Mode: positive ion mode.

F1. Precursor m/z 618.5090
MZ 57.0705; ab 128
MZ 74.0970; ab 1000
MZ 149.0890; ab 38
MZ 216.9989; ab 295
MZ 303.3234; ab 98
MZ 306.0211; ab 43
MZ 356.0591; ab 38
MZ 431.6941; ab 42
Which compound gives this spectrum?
Tentative composition C38H68NO5+. RT = 11.7 min.
Peak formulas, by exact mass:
- 57.0705: C4H9+

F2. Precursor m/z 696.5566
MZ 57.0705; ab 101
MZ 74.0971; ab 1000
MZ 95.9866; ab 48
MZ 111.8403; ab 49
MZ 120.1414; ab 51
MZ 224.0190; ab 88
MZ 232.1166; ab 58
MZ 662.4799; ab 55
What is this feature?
Fragments with one fitting formula: 74.0971 C4H12N+, 57.0705 C4H9+. No formula scored well. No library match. RT = 11.8 min

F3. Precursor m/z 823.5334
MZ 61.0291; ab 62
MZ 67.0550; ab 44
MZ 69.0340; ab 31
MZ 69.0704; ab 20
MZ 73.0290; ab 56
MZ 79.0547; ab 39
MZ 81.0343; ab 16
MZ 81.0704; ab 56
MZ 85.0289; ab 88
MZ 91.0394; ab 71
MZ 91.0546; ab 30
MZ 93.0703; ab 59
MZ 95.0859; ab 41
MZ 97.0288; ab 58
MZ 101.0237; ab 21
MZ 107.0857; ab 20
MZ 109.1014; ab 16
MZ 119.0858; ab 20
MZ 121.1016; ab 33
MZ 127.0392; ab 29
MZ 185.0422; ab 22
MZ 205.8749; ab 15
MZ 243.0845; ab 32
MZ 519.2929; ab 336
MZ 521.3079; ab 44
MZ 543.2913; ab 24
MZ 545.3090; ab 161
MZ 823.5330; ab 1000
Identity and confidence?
Tentative composition C47H76NaO10+. RT = 11.9 min.
Peak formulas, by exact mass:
- 61.0291: C2H5O2+
- 67.0550: C5H7+
- 69.0340: C4H5O+
- 69.0704: C5H9+
- 73.0290: C3H5O2+
- 79.0547: C6H7+
- 81.0343: C5H5O+
- 81.0704: C6H9+
- 85.0289: C4H5O2+
- 91.0394: C3H7O3+
- 91.0546: C7H7+
- 93.0703: C7H9+
- 95.0859: C7H11+
- 97.0288: C5H5O2+
- 101.0237: C4H5O3+
- 107.0857: C8H11+
- 109.1014: C8H13+
- 119.0858: C9H11+
- 121.1016: C9H13+
- 127.0392: C6H7O3+
- 185.0422: C6H10NaO5+
- 243.0845: C9H16NaO6+
- 519.2929: C27H44NaO8+
- 545.3090: C29H46NaO8+
- 823.5330: precursor

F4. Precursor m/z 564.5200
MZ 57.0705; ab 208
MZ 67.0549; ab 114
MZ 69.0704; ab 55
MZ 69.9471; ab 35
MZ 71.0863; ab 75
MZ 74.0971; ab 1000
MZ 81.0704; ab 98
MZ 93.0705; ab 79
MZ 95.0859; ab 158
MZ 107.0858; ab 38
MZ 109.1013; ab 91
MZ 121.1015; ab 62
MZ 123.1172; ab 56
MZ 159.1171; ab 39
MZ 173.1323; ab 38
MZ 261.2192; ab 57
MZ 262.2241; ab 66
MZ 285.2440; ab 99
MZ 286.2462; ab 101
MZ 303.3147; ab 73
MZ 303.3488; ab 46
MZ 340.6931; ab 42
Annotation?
Fragments with one fitting formula: 123.1172 C9H15+, 121.1015 C9H13+, 109.1013 C8H13+, 95.0859 C7H11+, 93.0705 C7H9+, 81.0704 C6H9+, 74.0971 C4H12N+, 71.0863 C5H11+, 69.0704 C5H9+, 67.0549 C5H7+, 57.0705 C4H9+. No formula scored well. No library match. RT = 11.9 min

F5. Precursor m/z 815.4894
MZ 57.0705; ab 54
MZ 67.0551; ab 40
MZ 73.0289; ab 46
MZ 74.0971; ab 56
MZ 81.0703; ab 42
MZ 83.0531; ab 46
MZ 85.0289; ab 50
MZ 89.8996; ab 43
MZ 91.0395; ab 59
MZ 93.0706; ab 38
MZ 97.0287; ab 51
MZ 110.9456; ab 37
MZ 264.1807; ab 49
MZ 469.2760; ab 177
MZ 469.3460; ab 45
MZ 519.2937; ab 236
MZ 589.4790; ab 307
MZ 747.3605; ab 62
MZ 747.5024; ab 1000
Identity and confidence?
Fragments with one fitting formula: 97.0287 C5H5O2+, 91.0395 C3H7O3+, 74.0971 C4H12N+, 57.0705 C4H9+. No formula scored well. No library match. RT = 12.0 min

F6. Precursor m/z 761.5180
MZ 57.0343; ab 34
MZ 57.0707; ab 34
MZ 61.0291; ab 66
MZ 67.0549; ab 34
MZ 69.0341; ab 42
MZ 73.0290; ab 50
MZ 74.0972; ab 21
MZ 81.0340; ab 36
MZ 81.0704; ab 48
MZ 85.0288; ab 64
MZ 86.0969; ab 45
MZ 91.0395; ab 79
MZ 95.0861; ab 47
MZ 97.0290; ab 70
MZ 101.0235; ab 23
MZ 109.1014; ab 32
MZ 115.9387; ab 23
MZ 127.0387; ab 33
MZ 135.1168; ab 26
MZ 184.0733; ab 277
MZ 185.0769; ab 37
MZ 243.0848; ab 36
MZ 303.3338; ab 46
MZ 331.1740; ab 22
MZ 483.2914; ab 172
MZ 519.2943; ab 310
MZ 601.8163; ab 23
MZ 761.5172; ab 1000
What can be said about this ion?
Fragments with one fitting formula: 135.1168 C10H15+, 109.1014 C8H13+, 101.0235 C4H5O3+, 97.0290 C5H5O2+, 95.0861 C7H11+, 91.0395 C3H7O3+, 86.0969 C5H12N+, 85.0288 C4H5O2+, 81.0704 C6H9+, 81.0340 C5H5O+, 73.0290 C3H5O2+, 69.0341 C4H5O+, 67.0549 C5H7+, 61.0291 C2H5O2+. No formula scored well. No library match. RT = 12.3 min

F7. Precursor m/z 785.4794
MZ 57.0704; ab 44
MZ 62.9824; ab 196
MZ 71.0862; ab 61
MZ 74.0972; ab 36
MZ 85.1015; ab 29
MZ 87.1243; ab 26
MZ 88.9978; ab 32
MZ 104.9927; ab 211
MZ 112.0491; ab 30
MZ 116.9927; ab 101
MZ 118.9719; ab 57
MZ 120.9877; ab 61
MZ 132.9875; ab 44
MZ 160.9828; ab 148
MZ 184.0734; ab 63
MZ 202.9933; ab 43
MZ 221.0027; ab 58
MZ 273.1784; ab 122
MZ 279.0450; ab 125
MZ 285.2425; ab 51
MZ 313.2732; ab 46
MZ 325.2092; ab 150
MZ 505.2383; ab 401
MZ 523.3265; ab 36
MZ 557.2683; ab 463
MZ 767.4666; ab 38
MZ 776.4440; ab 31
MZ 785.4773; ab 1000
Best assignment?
Fragments with one fitting formula: 85.1015 C6H13+, 71.0862 C5H11+, 57.0704 C4H9+. No formula scored well. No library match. RT = 12.3 min

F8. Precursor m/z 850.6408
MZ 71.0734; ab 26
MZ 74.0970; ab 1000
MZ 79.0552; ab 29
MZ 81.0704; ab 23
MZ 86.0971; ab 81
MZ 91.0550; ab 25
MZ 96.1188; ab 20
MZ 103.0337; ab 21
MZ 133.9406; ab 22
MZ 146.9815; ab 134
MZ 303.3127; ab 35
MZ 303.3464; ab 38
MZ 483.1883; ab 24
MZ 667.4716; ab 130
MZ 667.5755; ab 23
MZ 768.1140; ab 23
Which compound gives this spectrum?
Fragments with one fitting formula: 86.0971 C5H12N+, 74.0970 C4H12N+. No formula scored well. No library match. RT = 12.4 min

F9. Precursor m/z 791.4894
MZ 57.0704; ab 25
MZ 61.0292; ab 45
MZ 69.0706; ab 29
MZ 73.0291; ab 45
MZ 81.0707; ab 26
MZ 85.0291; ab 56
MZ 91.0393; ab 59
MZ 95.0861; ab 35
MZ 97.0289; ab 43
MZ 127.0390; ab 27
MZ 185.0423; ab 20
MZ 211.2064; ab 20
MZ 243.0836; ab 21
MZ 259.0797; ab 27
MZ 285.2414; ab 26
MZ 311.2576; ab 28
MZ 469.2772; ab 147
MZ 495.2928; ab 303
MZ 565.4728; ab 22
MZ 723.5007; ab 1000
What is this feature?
Fragments with one fitting formula: 91.0393 C3H7O3+, 85.0291 C4H5O2+. No formula scored well. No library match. RT = 12.4 min

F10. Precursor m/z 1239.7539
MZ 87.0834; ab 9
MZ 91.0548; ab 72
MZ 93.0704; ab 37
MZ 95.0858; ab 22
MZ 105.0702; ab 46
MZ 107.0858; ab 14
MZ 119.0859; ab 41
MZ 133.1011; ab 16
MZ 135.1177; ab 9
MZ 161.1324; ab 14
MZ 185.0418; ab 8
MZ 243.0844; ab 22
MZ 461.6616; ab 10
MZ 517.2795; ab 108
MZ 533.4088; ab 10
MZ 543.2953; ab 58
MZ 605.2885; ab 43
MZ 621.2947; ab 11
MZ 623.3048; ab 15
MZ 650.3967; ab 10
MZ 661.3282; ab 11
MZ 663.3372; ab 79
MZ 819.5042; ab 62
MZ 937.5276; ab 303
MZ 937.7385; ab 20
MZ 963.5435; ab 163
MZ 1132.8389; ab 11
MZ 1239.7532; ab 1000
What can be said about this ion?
Fragments with one fitting formula: 133.1011 C10H13+, 119.0859 C9H11+, 105.0702 C8H9+, 95.0858 C7H11+, 93.0704 C7H9+, 91.0548 C7H7+. No formula scored well. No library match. RT = 12.8 min

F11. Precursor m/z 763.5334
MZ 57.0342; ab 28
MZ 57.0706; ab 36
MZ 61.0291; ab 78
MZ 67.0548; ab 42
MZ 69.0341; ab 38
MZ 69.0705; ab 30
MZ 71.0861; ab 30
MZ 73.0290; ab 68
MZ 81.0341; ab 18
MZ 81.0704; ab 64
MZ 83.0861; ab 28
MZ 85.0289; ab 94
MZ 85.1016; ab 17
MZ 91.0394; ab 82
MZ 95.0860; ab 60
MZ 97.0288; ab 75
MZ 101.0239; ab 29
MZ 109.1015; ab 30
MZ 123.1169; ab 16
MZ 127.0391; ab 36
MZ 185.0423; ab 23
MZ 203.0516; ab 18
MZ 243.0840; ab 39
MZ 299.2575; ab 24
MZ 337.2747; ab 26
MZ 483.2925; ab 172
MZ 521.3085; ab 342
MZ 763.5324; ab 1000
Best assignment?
Fragments with one fitting formula: 127.0391 C6H7O3+, 109.1015 C8H13+, 101.0239 C4H5O3+, 97.0288 C5H5O2+, 95.0860 C7H11+, 91.0394 C3H7O3+, 85.0289 C4H5O2+, 83.0861 C6H11+, 81.0704 C6H9+, 81.0341 C5H5O+, 73.0290 C3H5O2+, 71.0861 C5H11+, 69.0705 C5H9+, 69.0341 C4H5O+, 67.0548 C5H7+, 61.0291 C2H5O2+, 57.0706 C4H9+, 57.0342 C3H5O+. No formula scored well. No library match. RT = 12.9 min

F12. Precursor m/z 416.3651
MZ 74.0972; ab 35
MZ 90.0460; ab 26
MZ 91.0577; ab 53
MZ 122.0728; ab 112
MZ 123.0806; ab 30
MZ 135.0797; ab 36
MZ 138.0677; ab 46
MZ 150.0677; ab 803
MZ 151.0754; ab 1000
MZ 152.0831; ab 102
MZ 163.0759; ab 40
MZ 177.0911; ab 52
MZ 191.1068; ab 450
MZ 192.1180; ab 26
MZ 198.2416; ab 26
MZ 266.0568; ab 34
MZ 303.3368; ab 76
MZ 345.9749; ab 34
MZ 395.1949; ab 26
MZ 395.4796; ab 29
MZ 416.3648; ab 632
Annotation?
Tentative formulas, best first: C24H51NO2P+ 0.13. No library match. RT = 13.0 min

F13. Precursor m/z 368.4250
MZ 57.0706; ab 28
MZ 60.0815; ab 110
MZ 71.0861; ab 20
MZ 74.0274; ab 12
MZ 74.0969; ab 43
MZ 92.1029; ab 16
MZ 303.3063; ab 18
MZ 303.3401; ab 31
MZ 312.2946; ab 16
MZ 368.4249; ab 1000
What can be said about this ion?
C25H54N+; most likely C25H54N as [M]+. No structure assigned. Likely class: Organonitrogen compounds. RT = 13.1 min.
Peak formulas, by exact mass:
- 57.0706: C4H9+
- 60.0815: C3H10N+
- 71.0861: C5H11+
- 74.0969: C4H12N+
- 368.4249: precursor
Structure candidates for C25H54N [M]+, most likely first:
- docosyl(trimethyl)azanium, CCCCCCCCCCCCCCCCCCCCCC[N+](C)(C)C 47%
- none of these 53%

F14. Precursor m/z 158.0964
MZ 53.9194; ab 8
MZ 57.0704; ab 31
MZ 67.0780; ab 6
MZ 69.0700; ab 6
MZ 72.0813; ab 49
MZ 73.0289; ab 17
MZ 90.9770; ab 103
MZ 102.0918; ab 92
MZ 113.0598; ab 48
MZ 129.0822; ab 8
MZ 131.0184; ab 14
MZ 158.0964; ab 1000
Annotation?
Fragments with one fitting formula: 57.0704 C4H9+. No formula scored well. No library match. RT = 13.4 min

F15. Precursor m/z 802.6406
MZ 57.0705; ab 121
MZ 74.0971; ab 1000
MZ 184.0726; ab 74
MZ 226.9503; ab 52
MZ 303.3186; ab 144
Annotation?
Fragments with one fitting formula: 74.0971 C4H12N+, 57.0705 C4H9+. No formula scored well. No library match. RT = 13.4 min

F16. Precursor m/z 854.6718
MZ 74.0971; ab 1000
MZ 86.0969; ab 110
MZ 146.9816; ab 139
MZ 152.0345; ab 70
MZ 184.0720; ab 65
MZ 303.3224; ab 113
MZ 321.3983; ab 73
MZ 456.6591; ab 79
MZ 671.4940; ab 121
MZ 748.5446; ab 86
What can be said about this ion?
Fragments with one fitting formula: 86.0969 C5H12N+, 74.0971 C4H12N+. No formula scored well. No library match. RT = 13.5 min

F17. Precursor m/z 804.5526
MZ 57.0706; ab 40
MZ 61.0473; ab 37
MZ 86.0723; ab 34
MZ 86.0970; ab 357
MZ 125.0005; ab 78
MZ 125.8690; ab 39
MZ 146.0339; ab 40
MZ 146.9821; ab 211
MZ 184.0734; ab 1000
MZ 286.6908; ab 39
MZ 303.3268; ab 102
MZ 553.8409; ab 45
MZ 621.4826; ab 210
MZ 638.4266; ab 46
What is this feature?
Tentative composition C44H80NNaO8P+. Likely class: Glycerophospholipids. RT = 13.8 min.
Peak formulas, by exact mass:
- 57.0706: C4H9+
- 86.0970: C5H12N+
- 146.9821: C2H5NaO4P+

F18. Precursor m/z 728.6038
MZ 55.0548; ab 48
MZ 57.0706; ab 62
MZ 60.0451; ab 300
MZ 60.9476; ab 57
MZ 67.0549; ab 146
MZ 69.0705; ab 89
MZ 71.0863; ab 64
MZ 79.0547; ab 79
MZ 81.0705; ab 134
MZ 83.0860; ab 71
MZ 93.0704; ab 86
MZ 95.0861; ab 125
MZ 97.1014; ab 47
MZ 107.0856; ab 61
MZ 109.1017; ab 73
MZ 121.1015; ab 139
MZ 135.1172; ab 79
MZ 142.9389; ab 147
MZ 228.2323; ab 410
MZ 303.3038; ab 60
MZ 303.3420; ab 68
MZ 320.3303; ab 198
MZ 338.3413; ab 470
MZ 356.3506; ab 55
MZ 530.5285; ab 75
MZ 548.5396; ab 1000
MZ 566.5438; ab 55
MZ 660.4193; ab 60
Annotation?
The ion is C42H82NO8+. RT = 13.8 min

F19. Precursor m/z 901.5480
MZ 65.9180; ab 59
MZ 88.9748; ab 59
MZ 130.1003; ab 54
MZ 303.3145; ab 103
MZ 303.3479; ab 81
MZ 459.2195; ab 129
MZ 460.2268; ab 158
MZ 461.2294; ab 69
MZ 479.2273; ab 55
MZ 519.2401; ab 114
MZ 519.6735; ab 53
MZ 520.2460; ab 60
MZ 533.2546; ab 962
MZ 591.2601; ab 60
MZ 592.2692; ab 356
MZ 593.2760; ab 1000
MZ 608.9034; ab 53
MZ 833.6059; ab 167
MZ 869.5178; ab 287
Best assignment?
C55H73N4O7+; most likely C55H72N4O7 as [M+H]+. No structure assigned. Likely class: Tetrapyrroles and derivatives. RT = 13.9 min.
Peak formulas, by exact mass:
- 520.2460: C29H34N3O6+
- 533.2546: C32H37O7+
- 592.2692: C35H36N4O5+•
- 593.2760: C35H37N4O5+

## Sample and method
Organism or sample type: Saccharina latissima
Acquired on: Q Exactive HF
Study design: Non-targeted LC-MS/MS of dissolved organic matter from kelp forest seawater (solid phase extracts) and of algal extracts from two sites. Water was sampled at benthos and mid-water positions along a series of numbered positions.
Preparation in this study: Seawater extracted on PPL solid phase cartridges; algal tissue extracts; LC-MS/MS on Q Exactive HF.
Run details: material: algal tissue extract; setting: kelp forest site 1
Project: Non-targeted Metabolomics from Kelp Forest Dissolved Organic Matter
